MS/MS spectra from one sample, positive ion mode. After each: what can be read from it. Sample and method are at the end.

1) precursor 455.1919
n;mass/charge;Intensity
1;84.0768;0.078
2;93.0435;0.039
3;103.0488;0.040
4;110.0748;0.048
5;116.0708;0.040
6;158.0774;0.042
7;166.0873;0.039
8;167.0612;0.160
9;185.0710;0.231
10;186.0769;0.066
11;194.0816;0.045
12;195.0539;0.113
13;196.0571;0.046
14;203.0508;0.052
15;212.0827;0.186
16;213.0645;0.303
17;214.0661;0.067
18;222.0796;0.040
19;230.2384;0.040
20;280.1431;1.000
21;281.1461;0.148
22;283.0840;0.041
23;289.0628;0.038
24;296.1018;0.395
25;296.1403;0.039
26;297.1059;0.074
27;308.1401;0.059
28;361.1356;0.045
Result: Ion formula probably C23H27N4O6+. Confidence 0.53. Retention time: 321 s.
Peak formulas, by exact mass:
  116.0708 C5H10NO2+
  167.0612 C11H7N2+
  185.0710 C11H9N2O+
  194.0816 C10H12NO3+
  195.0539 C12H7N2O+
  212.0827 C12H10N3O+
  280.1431 C17H18N3O+
  283.0840 C14H11N4O3+
  296.1018 C16H14N3O3+
  308.1401 C18H18N3O2+
  361.1356 C18H21N2O6+

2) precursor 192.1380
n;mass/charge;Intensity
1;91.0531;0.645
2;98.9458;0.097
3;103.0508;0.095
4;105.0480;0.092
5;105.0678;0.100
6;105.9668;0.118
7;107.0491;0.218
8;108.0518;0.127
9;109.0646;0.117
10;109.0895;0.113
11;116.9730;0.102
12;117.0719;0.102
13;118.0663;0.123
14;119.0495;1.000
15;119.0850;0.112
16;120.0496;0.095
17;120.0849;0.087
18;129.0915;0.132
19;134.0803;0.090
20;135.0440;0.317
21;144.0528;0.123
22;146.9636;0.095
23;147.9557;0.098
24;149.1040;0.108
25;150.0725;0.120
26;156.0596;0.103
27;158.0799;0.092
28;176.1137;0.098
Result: C12H18NO+; most likely C12H17NO as [M+H]+. No structure assigned. Class: Benzene and substituted derivatives. Confidence 0.89. Retention time: 322 s.
Peak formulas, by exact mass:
  91.0531 C7H7+
  107.0491 C7H7O+
  109.0646 C7H9O+
  118.0663 C8H8N+
  119.0495 C8H7O+
  119.0850 C9H11+
Possible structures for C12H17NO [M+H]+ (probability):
  DEET, CCN(CC)C(=O)c1cccc(C)c1: 25%
  none of these: 75%

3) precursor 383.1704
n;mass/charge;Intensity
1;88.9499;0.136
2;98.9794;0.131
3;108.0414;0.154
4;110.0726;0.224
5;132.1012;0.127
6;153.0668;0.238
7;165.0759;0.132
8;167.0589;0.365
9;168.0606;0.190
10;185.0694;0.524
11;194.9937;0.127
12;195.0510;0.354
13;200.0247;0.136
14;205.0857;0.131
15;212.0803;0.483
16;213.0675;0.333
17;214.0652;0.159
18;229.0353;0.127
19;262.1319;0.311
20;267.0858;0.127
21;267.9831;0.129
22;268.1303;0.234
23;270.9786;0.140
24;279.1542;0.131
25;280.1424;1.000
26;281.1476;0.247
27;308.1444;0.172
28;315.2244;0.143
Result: C20H23N4O4+; most likely C20H22N4O4 as [M+H]+. No structure assigned. A better scan would help confirm this. Confidence 0.76. Retention time: 327 s.
Peak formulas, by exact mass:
  132.1012 C6H14NO2+
  153.0668 C7H9N2O2+
  165.0759 C7H9N4O+
  167.0589 C11H7N2+
  185.0694 C11H9N2O+
  195.0510 C7H7N4O3+
  205.0857 C12H13O3+
  212.0803 C12H10N3O+
  267.0858 C14H11N4O2+
Possible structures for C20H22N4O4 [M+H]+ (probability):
  CC(NC(=O)C(NC(=O)c1cc2c(cn1)[nH]c1ccccc12)C(C)C)C(=O)O: 47%
  none of these: 53%

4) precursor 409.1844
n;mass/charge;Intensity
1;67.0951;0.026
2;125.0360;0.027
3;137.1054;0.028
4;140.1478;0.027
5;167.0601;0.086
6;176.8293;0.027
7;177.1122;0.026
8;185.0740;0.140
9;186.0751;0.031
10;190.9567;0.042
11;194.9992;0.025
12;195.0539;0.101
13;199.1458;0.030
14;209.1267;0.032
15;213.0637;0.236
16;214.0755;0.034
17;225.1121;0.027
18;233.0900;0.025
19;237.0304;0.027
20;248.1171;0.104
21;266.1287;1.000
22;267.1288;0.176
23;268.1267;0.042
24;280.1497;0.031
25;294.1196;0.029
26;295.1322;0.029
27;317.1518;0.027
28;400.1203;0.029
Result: Tentatively CC(C)C(NC(=O)c1cc2c(cn1)[nH]c1ccccc12)C(=O)N1CCCC1C(=O)O or a related isomer (C22H24N4O4, [M+H]+). Confidence 0.59. Retention time: 330 s.
Peak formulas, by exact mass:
  167.0601 C11H7N2+
  195.0539 C12H7N2O+
  248.1171 C16H14N3+
  266.1287 C16H16N3O+
  268.1267 C12H18N3O4+
Possible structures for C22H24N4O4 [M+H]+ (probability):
  CC(C)C(NC(=O)c1cc2c(cn1)[nH]c1ccccc12)C(=O)N1CCCC1C(=O)O: 59%
  none of these: 41%

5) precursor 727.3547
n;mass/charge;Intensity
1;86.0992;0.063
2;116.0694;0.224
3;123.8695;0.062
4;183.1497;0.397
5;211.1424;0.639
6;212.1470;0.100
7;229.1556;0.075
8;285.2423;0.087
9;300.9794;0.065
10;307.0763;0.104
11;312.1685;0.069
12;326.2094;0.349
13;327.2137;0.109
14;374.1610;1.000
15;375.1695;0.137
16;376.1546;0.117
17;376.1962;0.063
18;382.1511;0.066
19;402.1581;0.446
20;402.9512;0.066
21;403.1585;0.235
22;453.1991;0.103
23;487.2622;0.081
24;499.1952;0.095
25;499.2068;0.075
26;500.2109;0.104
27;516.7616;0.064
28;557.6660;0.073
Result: Small ions: 116.0694 C5H10NO2+. No formula scored well. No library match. Retention time: 334 s.

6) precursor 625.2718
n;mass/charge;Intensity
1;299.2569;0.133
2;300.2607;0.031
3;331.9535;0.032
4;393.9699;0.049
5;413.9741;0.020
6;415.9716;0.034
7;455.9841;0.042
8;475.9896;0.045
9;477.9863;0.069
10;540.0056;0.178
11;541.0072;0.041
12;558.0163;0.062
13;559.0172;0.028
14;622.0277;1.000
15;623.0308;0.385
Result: Ion formula probably C24H51O14P2+. A better scan would help confirm this. Some main peaks are unassigned, so the spectrum may be mixed. Retention time: 337 s.

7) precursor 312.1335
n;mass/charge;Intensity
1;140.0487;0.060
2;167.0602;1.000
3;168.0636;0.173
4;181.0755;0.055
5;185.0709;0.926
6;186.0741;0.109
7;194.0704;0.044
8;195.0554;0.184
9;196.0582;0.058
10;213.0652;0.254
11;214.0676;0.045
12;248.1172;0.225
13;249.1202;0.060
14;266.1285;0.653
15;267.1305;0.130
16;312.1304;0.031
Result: [M+H]+ of C17H17N3O3; best candidate, uncertain: CC(C)C(NC(=O)c1cc2c(cn1)[nH]c1ccccc12)C(=O)O. Confidence 0.58. Retention time: 338 s.
Peak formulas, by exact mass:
  140.0487 C10H6N+
  167.0602 C11H7N2+
  181.0755 C12H9N2+
  185.0709 C11H9N2O+
  194.0704 C12H8N3+
  195.0554 C12H7N2O+
  213.0652 C12H9N2O2+
  248.1172 C16H14N3+
  266.1285 C16H16N3O+
Possible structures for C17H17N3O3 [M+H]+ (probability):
  CC(C)C(NC(=O)c1cc2c(cn1)[nH]c1ccccc12)C(=O)O: 58%
  CC(C)C(NC(=O)c1nccc2c1[nH]c1ccccc12)C(=O)O (in silico): 5%
  none of these: 37%

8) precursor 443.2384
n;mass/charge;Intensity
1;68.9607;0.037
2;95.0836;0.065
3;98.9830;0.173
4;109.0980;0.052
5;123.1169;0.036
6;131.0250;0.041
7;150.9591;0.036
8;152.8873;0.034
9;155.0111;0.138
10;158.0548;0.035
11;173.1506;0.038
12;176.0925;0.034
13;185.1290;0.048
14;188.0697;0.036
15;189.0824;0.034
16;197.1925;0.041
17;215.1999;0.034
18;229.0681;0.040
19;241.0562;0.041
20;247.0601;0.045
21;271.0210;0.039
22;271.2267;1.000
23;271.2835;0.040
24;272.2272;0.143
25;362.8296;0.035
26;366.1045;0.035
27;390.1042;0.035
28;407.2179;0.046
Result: Likely the lipid LPG 13:0 (C19H39O9P, [M+H]+). Confidence 0.75. Retention time: 338 s.
Peak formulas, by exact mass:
  98.9830 H4O4P+
  247.0601 C6H16O8P+
  271.2267 C16H31O3+
  407.2179 C19H36O7P+

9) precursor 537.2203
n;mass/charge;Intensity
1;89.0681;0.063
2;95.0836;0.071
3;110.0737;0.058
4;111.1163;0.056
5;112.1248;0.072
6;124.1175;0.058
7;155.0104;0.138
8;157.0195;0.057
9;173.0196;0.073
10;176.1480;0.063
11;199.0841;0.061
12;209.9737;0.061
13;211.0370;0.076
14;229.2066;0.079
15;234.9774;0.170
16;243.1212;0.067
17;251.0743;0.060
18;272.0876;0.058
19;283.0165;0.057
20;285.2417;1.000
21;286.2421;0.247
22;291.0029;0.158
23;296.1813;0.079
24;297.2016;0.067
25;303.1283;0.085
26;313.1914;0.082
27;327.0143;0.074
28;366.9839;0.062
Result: Small ions: 111.1163 C8H15+. No formula scored well. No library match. Retention time: 342 s.

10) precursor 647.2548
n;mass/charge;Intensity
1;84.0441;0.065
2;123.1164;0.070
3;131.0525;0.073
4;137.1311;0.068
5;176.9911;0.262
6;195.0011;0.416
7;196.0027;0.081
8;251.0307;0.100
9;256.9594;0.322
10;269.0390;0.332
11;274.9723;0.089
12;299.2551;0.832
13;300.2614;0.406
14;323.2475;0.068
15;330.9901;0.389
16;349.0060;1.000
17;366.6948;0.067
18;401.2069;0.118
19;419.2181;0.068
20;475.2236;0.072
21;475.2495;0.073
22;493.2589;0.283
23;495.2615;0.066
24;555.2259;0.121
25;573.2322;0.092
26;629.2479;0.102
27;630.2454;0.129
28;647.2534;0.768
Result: C24H50NaO14P2+; most likely C24H50O14P2 as [M+Na]+. No structure assigned. Confidence 0.75. Retention time: 347 s.
Peak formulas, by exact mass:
  176.9911 C3H7NaO5P+
  299.2551 C18H35O3+
  401.2069 C18H35NaO6P+
  629.2479 C24H48NaO13P2+
  647.2534 C24H50NaO14P2+ (precursor)
Possible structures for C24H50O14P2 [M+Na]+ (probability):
  CCC(C)CCCCCCCCCCC(=O)OCC(O)COP(=O)(O)OCC(O)COP(=O)(O)OCC(O)CO (in silico): 14%
  CCCCCCCCCCCCCCC(=O)OCC(O)COP(=O)(O)OCC(O)COP(=O)(O)OCC(O)CO (in silico): 4%
  none of these: 82%

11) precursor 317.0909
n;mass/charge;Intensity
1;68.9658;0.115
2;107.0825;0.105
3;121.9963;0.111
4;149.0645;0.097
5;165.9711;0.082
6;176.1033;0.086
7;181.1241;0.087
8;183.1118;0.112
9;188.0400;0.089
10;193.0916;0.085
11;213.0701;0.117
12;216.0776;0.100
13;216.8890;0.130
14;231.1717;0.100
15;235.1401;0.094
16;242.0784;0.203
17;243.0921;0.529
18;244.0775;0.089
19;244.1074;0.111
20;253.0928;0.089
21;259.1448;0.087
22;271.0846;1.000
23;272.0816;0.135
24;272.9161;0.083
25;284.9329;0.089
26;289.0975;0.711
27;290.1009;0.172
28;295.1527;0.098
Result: C19H13N2O3+; most likely C19H12N2O3 as [M+H]+. No structure assigned. A better scan would help confirm this. Confidence 0.88. Retention time: 347 s.
Peak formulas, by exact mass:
  213.0701 C17H9+
  243.0921 C17H11N2+
  244.0775 C17H10NO+
  271.0846 C18H11N2O+
  289.0975 C18H13N2O2+
Possible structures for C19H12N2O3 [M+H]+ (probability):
  1-benzoyl-9H-pyrido[3,4-b]indole-3-carboxylic acid, O=C(O)c1cc2c([nH]c3ccccc32)c(C(=O)c2ccccc2)n1: 13%
  none of these: 87%

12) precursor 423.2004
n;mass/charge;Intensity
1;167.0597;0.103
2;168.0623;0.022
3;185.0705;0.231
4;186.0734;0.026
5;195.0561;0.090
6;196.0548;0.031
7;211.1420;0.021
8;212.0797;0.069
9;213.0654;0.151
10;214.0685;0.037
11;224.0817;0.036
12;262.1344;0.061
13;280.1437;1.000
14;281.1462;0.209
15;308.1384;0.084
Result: Tentatively CC(C)CC(NC(=O)c1cc2c(cn1)[nH]c1ccccc12)C(=O)N1CCCC1C(=O)O or a related isomer (C23H26N4O4, [M+H]+). Confidence 0.67. Retention time: 347 s.
Peak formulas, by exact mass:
  167.0597 C11H7N2+
  185.0705 C11H9N2O+
  195.0561 C12H7N2O+
  213.0654 C12H9N2O2+
  262.1344 C17H16N3+
  280.1437 C17H18N3O+
  308.1384 C18H18N3O2+
Possible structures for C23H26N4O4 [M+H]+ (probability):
  CC(C)CC(NC(=O)c1cc2c(cn1)[nH]c1ccccc12)C(=O)N1CCCC1C(=O)O: 67%
  CCC(C)C(NC(=O)c1cc2c(cn1)[nH]c1ccccc12)C(=O)N1CCCC1C(=O)O: 6%
  none of these: 27%

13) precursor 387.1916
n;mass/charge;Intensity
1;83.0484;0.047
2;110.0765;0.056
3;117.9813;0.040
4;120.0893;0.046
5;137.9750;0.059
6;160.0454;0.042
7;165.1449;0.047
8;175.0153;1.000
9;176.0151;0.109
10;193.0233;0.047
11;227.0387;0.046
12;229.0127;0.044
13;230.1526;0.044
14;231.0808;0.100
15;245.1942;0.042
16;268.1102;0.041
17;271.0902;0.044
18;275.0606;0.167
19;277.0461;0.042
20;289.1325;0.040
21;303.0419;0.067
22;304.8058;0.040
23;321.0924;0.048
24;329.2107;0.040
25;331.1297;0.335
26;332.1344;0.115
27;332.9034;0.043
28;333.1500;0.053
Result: Ion formula probably C21H27N2O5+. Confidence 0.60. Retention time: 348 s.
Peak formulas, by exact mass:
  83.0484 C5H7O+
  193.0233 C8H5N2O4+
  230.1526 C15H20NO+
  268.1102 C20H14N+
  331.1297 C17H19N2O5+

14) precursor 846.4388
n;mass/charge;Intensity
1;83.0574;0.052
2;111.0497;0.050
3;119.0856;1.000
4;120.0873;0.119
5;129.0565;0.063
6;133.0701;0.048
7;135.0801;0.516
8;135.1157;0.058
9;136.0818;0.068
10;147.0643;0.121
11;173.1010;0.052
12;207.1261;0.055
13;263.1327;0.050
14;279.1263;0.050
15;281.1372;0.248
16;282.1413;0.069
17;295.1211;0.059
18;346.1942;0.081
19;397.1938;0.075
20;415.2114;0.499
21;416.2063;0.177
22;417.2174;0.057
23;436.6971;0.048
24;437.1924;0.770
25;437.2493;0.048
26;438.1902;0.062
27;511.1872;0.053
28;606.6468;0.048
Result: Ion formula probably C48H64NO12+. This ion alone may not settle the call. Confidence 0.68. Retention time: 355 s.
Peak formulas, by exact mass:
  119.0856 C9H11+
  129.0565 C6H9O3+
  135.0801 C9H11O+
  135.1157 C10H15+
  147.0643 C6H11O4+
  281.1372 C15H21O5+
  397.1938 C31H25+
  415.2114 C24H31O6+
  416.2063 C23H30NO6+
  511.1872 C24H31O12+

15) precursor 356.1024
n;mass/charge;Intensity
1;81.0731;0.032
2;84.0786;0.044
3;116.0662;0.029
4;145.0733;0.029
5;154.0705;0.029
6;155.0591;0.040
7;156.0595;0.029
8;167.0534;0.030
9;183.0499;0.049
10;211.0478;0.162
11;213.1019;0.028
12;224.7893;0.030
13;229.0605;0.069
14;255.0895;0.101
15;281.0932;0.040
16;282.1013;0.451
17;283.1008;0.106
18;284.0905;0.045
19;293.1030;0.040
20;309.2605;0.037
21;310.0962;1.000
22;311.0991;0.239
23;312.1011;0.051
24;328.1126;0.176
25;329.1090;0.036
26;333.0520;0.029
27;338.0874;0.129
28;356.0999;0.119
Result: Precursor loses CH2O2 to 310.0962, C2H2O3 to 282.1013. No formula scored well. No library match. Retention time: 356 s.

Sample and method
Source given for the study: environmental samples
Instrument: maXis
Study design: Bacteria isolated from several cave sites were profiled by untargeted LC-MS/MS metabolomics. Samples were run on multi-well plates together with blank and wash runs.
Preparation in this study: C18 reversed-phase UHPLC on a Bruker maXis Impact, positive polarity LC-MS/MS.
Material: bacterial isolate
Setting: cave
Project: Cave Bacteria Metabolic Profiling
